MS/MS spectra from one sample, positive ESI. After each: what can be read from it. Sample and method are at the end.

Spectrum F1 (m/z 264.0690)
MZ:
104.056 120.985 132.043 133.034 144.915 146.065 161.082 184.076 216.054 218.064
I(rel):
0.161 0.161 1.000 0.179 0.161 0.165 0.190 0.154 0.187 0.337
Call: Ion formula probably C13H14NO3S+. Elutes at 4.3 min.

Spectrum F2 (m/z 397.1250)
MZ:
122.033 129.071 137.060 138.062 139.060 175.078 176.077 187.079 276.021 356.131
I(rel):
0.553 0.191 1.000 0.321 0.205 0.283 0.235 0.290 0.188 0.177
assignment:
- [C10H9+] [C8H9O2+] - [C4H11O5+] - - - - -
Call: Ion formula probably C20H22NaO7+. Another ion of the same compound would help confirm this. Estimated probability 0.71. Elutes at 4.3 min.

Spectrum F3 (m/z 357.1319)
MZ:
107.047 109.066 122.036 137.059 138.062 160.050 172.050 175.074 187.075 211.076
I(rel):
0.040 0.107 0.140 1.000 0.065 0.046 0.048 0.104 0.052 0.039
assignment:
- [C7H9O+] - [C8H9O2+] - - - [C11H11O2+] [C12H11O2+] -
Call: [M+H]+ of C20H20O6; best candidate, uncertain: Conidendrin, COc1cc(C2c3cc(O)c(OC)cc3CC3C(=O)OCC32)ccc1O. Class: Lignan lactones. Estimated probability 0.62. Elutes at 4.3 min.
Chance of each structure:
  0.62 Conidendrin, COc1cc(C2c3cc(O)c(OC)cc3CC3C(=O)OCC32)ccc1O as [M+H]+
  0.07 Nortrachelogenin, COc1cc(CC2COC(=O)C2(O)Cc2ccc(O)c(OC)c2)ccc1O as [M+H-H2O]+
  0.31 none of these

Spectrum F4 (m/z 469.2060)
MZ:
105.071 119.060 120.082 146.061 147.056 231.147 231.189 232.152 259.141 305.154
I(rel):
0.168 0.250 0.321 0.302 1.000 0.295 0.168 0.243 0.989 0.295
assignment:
[C8H9+] [C7H7N2+] [C8H10N+] [C9H8NO+] [C8H7N2O+] - [C15H23N2+] [C11H22NO4+] [C10H19N4O4+] -
Call: Ion formula probably C24H29N4O6+. Estimated probability 0.69. Elutes at 4.5 min.
Chance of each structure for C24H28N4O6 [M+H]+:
  0.49 lamifiban, N=C(N)c1ccc(C(=O)NC(Cc2ccc(O)cc2)C(=O)N2CCC(OCC(=O)O)CC2)cc1
  0.51 none of these

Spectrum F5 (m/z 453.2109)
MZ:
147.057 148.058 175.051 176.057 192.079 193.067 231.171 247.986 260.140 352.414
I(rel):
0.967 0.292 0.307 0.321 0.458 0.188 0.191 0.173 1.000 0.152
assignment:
[C8H7N2O+] - [C9H7N2O2+] [C6H10NO5+] - [C14H9O+] - - [C14H18N3O2+] -
Call: Likely CCC(C)C(NC(=O)N1CC(=O)Nc2ccccc21)C(=O)NC(Cc1ccccc1)C(=O)O or a close isomer (C24H28N4O5, [M+H]+). Class: Carboxylic acids and derivatives. Estimated probability 0.82. Elutes at 4.5 min.
Chance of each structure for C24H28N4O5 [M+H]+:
  0.43 CCC(C)C(NC(=O)N1CC(=O)Nc2ccccc21)C(=O)NC(Cc1ccccc1)C(=O)O
  0.26 CC(C)CC(NC(=O)N1CC(=O)Nc2ccccc21)C(=O)NC(Cc1ccccc1)C(=O)O
  0.31 none of these

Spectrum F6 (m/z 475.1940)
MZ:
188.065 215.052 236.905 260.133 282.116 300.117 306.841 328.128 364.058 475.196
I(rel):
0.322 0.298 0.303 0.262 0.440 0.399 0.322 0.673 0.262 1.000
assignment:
- - - - [C17H16NO3+] [C19H14N3O+] - - - [C24H28N4NaO5+ (precursor)]
Call: Likely CCC(C)C(NC(=O)N1CC(=O)Nc2ccccc21)C(=O)NC(Cc1ccccc1)C(=O)O or a close isomer (C24H28N4O5, [M+Na]+). Class: Carboxylic acids and derivatives. Another ion of the same compound would help confirm this. Estimated probability 0.76. Elutes at 4.6 min.

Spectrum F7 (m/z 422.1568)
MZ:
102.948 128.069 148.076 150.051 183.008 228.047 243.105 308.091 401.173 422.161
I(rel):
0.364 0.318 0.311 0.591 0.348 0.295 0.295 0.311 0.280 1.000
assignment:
- - [C9H10NO+] [C6H9NNaO2+] - - - - - [C22H25NNaO6+ (precursor)]
Call: Tentatively Cc1cc(OCC(=O)N2CCC(C(=O)O)CC2)c2c3c(c(=O)oc2c1)CCCC3 or a related isomer (C22H25NO6, [M+Na]+). Another ion of the same compound would help confirm this. Estimated probability 0.50. Elutes at 4.7 min.

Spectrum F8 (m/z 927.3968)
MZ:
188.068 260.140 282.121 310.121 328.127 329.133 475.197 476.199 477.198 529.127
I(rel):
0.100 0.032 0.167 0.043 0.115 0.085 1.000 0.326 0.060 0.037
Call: Tentatively CC(C)CC(NC(=O)N1CC(=O)Nc2ccccc21)C(=O)NC(Cc1ccccc1)C(=O)O or a related isomer (C24H28N4O5, [2M+Na]+). Class: Carboxylic acids and derivatives. Another ion of the same compound would help confirm this. Estimated probability 0.51. Elutes at 4.7 min.

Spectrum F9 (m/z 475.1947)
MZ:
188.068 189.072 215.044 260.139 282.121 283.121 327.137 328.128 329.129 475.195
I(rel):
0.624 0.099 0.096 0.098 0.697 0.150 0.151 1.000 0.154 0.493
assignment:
- - - - [C14H17N3NaO2+] - - - - [C24H28N4NaO5+ (precursor)]
Call: Tentatively CC(C)CC(NC(=O)N1CC(=O)Nc2ccccc21)C(=O)NC(Cc1ccccc1)C(=O)O or a related isomer (C24H28N4O5, [M+Na]+). Class: Carboxylic acids and derivatives. Another ion of the same compound would help confirm this. Estimated probability 0.52. Elutes at 4.7 min.

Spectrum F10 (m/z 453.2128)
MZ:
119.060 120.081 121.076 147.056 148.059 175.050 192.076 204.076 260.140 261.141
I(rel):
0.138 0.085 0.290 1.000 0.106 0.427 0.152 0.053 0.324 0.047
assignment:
[C7H7N2+] [C8H10N+] [C7H9N2+] [C8H7N2O+] - [C9H7N2O2+] [C9H10N3O2+] [C10H10N3O2+] [C14H18N3O2+] -
Call: Tentatively CC(C)CC(NC(=O)N1CC(=O)Nc2ccccc21)C(=O)NC(Cc1ccccc1)C(=O)O or a related isomer (C24H28N4O5, [M+H]+). Class: Carboxylic acids and derivatives. Estimated probability 0.55. Elutes at 4.7 min.
Chance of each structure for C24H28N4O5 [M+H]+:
  0.55 CC(C)CC(NC(=O)N1CC(=O)Nc2ccccc21)C(=O)NC(Cc1ccccc1)C(=O)O
  0.06 CCC(C)C(NC(=O)N1CC(=O)Nc2ccccc21)C(=O)NC(Cc1ccccc1)C(=O)O
  0.39 none of these

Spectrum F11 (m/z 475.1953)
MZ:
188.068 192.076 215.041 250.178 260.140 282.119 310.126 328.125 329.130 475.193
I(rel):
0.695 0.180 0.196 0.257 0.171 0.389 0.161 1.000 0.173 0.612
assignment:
- - - - - - - [C15H19N3NaO4+] - [C24H28N4NaO5+ (precursor)]
Call: Tentatively CC(C)CC(NC(=O)N1CC(=O)Nc2ccccc21)C(=O)NC(Cc1ccccc1)C(=O)O or a related isomer (C24H28N4O5, [M+Na]+). Class: Carboxylic acids and derivatives. Another ion of the same compound would help confirm this. Estimated probability 0.52. Elutes at 4.7 min.

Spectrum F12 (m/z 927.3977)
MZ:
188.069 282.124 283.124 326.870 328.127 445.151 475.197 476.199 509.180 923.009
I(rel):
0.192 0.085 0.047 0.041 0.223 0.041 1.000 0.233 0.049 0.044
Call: Tentatively CC(C)CC(NC(=O)N1CC(=O)Nc2ccccc21)C(=O)NC(Cc1ccccc1)C(=O)O or a related isomer (C24H28N4O5, [2M+Na]+). Class: Carboxylic acids and derivatives. Another ion of the same compound would help confirm this. Estimated probability 0.52. Elutes at 4.7 min.

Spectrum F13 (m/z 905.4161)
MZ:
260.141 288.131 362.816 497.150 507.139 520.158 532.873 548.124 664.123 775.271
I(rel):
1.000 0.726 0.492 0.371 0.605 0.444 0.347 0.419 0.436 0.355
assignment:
- - - - - - - - - [C41H39N6O10+]
Call: Tentatively CC(C)CC(NC(=O)N1CC(=O)Nc2ccccc21)C(=O)NC(Cc1ccccc1)C(=O)O or a related isomer (C24H28N4O5, [2M+H]+). Class: Carboxylic acids and derivatives. Another ion of the same compound would help confirm this. Estimated probability 0.65. Elutes at 4.7 min.

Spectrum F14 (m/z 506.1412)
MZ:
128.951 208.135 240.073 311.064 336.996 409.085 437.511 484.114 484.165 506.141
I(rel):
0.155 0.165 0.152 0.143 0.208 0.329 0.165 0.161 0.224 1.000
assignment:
- [C12H18NO2+] [C7H14NO8+] - - - - - - [C25H25NNaO9+ (precursor)]
Call: [M+Na]+ of C25H25NO9; best candidate, uncertain: COc1ccc(C=C2Oc3cc(OCC(=O)N4CCCC4C(=O)O)ccc3C2=O)c(OC)c1OC. Class: Aurone flavonoids. Another ion of the same compound would help confirm this. Estimated probability 0.55. Elutes at 4.8 min.

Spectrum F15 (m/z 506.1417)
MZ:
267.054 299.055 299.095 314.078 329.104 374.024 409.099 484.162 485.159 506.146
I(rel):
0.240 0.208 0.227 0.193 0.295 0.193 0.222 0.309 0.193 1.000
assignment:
- - - [C18H13NNaO3+] - - - - - [C25H25NNaO9+ (precursor)]
Call: The ion is C25H25NNaO9+. Class: Aurone flavonoids. Another ion of the same compound would help confirm this. Estimated probability 0.95. Elutes at 4.8 min.

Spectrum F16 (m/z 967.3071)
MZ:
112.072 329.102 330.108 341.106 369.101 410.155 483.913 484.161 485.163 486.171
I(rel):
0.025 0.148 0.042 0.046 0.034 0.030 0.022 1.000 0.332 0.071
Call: C50H51N2O18+; most likely C25H25NO9 as [2M+H]+. No structure assigned. Another ion of the same compound would help confirm this. Estimated probability 0.82. Elutes at 4.8 min.

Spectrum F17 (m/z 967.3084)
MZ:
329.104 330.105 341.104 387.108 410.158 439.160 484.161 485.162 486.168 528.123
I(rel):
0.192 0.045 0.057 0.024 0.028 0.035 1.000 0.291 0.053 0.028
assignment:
[C18H17O6+] - [C19H17O6+] - - - - - - -
Call: [2M+H]+ of C25H25NO9; best candidate, uncertain: COc1ccc(C=C2Oc3cc(OCC(=O)N4CCCC4C(=O)O)ccc3C2=O)c(OC)c1OC. Class: Aurone flavonoids. Another ion of the same compound would help confirm this. Estimated probability 0.50. Elutes at 4.8 min.

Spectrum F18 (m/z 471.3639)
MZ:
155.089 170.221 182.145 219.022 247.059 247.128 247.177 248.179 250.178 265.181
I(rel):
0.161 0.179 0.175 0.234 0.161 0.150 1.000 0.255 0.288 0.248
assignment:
- - - - - - [C13H24N2NaO+] - [C13H25NNaO2+] -
Call: [2M+Na]+ of C13H24N2O, probably Dicyclohexylurea, O=C(NC1CCCCC1)NC1CCCCC1. Class: Organic carbonic acids and derivatives. Another ion of the same compound would help confirm this. Estimated probability 0.78. Elutes at 4.9 min.

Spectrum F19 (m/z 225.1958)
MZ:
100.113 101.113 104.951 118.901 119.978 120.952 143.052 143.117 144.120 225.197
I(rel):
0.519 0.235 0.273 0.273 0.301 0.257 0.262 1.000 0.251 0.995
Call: [M+H]+ of C13H24N2O, probably Dicyclohexylurea, O=C(NC1CCCCC1)NC1CCCCC1. Some main peaks are unassigned, so the spectrum may be mixed. Elutes at 4.9 min.

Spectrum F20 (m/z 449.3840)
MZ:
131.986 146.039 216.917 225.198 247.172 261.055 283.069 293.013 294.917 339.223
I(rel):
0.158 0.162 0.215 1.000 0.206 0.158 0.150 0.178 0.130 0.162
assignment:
- - - [C13H25N2O+] [C16H23O2+] - - - - -
Call: [2M+H]+ of C13H24N2O, probably Dicyclohexylurea, O=C(NC1CCCCC1)NC1CCCCC1. Another ion of the same compound would help confirm this. Estimated probability 0.74. Elutes at 4.9 min.

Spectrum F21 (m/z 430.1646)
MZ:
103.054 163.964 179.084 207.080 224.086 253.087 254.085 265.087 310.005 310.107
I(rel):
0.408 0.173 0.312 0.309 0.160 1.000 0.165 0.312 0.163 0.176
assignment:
[C8H7+] - [C14H11+] [C15H11O+] - [C16H13O3+] - [C17H13O3+] - [C18H16NO4+]
Call: Ion formula probably C26H24NO5+. Estimated probability 0.68. Elutes at 5.2 min.

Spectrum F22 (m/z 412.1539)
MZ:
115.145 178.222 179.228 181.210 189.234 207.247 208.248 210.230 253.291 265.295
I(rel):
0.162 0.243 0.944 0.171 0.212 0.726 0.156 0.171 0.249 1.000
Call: Ion formula probably C26H22NO4+. This scan alone may not settle the call. Some main peaks are unassigned, so the spectrum may be mixed. Elutes at 5.2 min.

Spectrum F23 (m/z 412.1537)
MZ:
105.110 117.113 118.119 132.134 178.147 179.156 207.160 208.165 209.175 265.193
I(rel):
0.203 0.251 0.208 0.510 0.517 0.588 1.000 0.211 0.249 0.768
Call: Ion formula probably C26H22NO4+. This scan alone may not settle the call. Some main peaks are unassigned, so the spectrum may be mixed. Elutes at 5.2 min.

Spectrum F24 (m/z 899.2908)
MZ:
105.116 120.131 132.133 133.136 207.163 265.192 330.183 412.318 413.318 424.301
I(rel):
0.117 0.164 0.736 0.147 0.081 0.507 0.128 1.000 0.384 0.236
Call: Low-mass fragments fit 105.116 C3H13N4+. No confident formula. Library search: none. Elutes at 5.2 min.

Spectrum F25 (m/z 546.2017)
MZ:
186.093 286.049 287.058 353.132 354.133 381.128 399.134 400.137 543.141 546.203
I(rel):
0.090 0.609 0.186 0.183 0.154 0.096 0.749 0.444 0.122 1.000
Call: Formula candidates: C24H36NO11S+, score 0.09. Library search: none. Elutes at 5.3 min.

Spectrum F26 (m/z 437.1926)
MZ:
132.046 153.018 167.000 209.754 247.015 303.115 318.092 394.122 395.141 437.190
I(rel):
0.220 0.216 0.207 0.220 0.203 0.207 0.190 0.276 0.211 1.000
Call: Ion formula probably C24H30NaO6+. This scan alone may not settle the call. Some main peaks are unassigned, so the spectrum may be mixed. Elutes at 5.3 min.

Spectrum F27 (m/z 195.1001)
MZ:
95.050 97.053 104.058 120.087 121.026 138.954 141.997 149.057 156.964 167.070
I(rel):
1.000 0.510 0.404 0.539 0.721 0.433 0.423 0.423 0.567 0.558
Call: Ion formula probably C11H15O3+. Some main peaks are unassigned, so the spectrum may be mixed. Elutes at 5.5 min.

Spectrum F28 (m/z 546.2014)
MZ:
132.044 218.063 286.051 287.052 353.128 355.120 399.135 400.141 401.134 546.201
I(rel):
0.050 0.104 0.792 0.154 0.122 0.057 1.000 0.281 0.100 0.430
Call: Formula candidates: C24H36NO11S+, score 0.19. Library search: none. Elutes at 5.5 min.

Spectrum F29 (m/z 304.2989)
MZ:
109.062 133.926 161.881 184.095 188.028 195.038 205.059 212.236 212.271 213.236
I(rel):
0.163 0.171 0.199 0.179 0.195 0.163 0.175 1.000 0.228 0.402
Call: Ion formula probably C21H38N+. Some main peaks are unassigned, so the spectrum may be mixed. Elutes at 5.6 min.

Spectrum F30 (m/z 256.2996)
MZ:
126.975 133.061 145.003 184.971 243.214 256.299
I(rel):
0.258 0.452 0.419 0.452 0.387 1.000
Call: Ion formula probably C17H38N+. Some main peaks are unassigned, so the spectrum may be mixed. Elutes at 5.6 min.

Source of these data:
MS platform: maXis
Method: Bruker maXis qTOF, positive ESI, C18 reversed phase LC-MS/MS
Material: natural product library compound MLS001146619
Run type: standard
Study: NIH Natural Products Library
